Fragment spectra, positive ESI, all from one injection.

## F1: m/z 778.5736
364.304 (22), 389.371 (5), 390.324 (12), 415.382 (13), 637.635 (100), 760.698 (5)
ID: The ion is C45H81NO7P+. This scan alone may not settle the call. Much of the strong signal is not assigned to this ion. Elutes at 22.1 min.

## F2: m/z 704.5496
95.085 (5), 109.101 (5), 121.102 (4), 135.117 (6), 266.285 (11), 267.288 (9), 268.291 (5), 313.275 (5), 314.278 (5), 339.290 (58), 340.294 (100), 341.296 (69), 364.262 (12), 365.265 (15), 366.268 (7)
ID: Tentative composition C39H77NO7P+. What was isolated is the M+2 isotope of that ion. Estimated probability 0.54. Elutes at 22.1 min.

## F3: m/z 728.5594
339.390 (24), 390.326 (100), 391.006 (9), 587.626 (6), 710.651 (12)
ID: The ion is C41H79NO7P+. Likely class: Glycerophospholipids. This scan alone may not settle the call. Estimated probability 0.98. Elutes at 22.1 min.

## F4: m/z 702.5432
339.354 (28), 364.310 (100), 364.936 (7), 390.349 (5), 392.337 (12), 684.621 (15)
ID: Tentative composition C39H77NO7P+. This scan alone may not settle the call. Estimated probability 0.78. Elutes at 22.2 min.

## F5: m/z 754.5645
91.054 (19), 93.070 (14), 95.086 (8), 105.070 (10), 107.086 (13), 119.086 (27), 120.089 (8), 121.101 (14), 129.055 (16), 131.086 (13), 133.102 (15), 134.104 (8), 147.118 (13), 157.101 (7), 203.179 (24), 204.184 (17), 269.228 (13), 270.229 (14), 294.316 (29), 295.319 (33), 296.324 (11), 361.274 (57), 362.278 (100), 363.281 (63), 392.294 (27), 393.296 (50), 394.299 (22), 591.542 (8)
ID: Small ions: 157.101 C12H13+, 133.102 C10H13+, 131.086 C10H11+, 129.055 C6H9O3+, 121.101 C9H13+, 119.086 C9H11+, 107.086 C8H11+, 105.070 C8H9+, 95.086 C7H11+, 93.070 C7H9+, 91.054 C7H7+. Possible markers: 91.054 (benzyl or tropylium). No confident formula. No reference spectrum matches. Elutes at 22.3 min.

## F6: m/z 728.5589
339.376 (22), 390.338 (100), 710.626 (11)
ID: Probably PE 36:1, C41H80NO8P, as [M+H-H2O]+. Estimated probability 0.72. Elutes at 22.3 min.
Peak formulas, by exact mass: 390.338 = C25H44NO2+

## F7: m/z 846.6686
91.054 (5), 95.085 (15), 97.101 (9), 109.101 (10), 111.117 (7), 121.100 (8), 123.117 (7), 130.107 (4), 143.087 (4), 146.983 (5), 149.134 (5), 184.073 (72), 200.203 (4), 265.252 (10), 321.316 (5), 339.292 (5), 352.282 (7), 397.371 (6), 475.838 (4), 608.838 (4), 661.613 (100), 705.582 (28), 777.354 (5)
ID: Small ions: 123.117 C9H15+, 111.117 C8H15+, 109.101 C8H13+, 97.101 C7H13+, 95.085 C7H11+. No confident formula. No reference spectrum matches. Elutes at 22.6 min.

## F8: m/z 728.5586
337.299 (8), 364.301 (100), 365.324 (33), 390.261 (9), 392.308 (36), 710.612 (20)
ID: Tentative composition C41H79NO7P+. Estimated probability 0.64. Elutes at 22.6 min.
Peak formulas, by exact mass: 364.301 = C26H38N+

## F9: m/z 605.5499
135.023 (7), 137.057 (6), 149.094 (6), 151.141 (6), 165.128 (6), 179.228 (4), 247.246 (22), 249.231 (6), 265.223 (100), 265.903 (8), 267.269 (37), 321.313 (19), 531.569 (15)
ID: Tentative composition C39H73O4+. Elutes at 22.6 min.

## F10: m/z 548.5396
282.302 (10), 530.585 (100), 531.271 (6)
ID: The ion is C36H70NO2+. This scan alone may not settle the call. Much of the strong signal is not assigned to this ion. Elutes at 22.7 min.

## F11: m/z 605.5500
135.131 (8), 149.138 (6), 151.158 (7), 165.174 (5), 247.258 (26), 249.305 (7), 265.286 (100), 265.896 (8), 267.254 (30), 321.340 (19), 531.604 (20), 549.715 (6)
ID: The ion is C39H73O4+. This scan alone may not settle the call. Much of the strong signal is not assigned to this ion. Elutes at 22.8 min.

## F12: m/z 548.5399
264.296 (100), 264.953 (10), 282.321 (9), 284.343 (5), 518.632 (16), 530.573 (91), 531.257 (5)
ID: The ion is C36H70NO2+. This scan alone may not settle the call. Much of the strong signal is not assigned to this ion. Elutes at 22.8 min.

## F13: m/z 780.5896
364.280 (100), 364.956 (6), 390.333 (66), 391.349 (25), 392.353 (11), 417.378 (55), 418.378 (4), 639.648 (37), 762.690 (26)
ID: Tentative composition C45H83NO7P+. Elutes at 22.8 min.

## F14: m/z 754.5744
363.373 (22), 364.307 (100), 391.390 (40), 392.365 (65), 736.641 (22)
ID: The ion is C43H81NO7P+. This scan alone may not settle the call. Elutes at 22.9 min.

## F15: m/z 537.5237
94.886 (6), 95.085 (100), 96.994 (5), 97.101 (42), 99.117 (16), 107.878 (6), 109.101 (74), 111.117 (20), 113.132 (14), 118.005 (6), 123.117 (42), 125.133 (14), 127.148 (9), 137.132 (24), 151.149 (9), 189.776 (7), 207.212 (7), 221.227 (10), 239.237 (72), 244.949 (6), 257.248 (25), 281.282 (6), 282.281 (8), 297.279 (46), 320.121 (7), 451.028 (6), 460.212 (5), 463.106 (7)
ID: Tentative formulas, best first: C35H69O3+ 0.84. The first would be C35H68O3 as [M+H]+. Assuming C35H69O3+: main product ions: 297.279 C19H37O2+, 257.248 C16H33O2+, 239.237 C16H31O+, 221.227 C16H29+, 207.212 C15H27+, 137.132 C10H17+, 127.148 C9H19+, 125.133 C9H17+, 123.117 C9H15+, 113.132 C8H17+, 111.117 C8H15+, 109.101 C8H13+, 99.117 C7H15+, 97.101 C7H13+, 95.085 C7H11+. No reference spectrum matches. Elutes at 22.9 min.

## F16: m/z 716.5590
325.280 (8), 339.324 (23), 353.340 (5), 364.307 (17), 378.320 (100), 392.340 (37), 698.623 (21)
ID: The ion is C40H79NO7P+. This scan alone may not settle the call. Elutes at 22.9 min.

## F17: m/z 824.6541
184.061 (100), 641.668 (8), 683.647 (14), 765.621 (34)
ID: Probably PC O-40:4, C48H90NO7P, as [M+H]+. This scan alone may not settle the call. Estimated probability 0.80. Elutes at 22.9 min.
Peak formulas, by exact mass: 683.647 = C43H88O3P+ | 184.061 = C8H10NO4+

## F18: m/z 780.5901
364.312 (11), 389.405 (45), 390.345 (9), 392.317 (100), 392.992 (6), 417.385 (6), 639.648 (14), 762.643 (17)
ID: The ion is C45H83NO7P+. Likely class: Glycerophospholipids. This scan alone may not settle the call. Estimated probability 0.98. Elutes at 23.0 min.
Peak formulas, by exact mass: 392.317 = C24H42NO3+

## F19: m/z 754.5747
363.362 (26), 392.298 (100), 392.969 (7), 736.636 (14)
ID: The ion is C43H81NO7P+. This scan alone may not settle the call. Elutes at 23.1 min.

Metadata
Organism: Homo sapiens
Acquired on: LTQ Orbitrap Velos
Study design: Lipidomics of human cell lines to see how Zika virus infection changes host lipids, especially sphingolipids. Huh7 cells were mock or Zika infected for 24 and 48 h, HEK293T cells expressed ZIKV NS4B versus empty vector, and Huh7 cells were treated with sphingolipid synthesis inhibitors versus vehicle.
Method: positive ion mode lipidomics, LC-MS/MS
Strain: HEK293T cell line
Genotype: ZIKV NS4B expression
Material: cultured cells (lipid extract)
Study: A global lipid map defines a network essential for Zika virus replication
